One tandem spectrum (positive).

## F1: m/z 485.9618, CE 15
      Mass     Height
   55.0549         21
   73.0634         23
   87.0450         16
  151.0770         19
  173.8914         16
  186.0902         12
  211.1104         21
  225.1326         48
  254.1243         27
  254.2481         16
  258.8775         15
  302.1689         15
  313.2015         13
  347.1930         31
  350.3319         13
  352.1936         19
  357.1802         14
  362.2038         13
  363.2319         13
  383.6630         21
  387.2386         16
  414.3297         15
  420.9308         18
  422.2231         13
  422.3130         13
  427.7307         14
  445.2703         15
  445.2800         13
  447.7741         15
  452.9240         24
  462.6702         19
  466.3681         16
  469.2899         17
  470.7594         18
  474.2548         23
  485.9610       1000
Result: Reads as multiply charged ion. Another ion of the same compound would help confirm this. (p = 0.90) The spectrum may be mixed. Retention time: 8.4 min.

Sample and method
Instrument: Waters SYNAPT G2-S
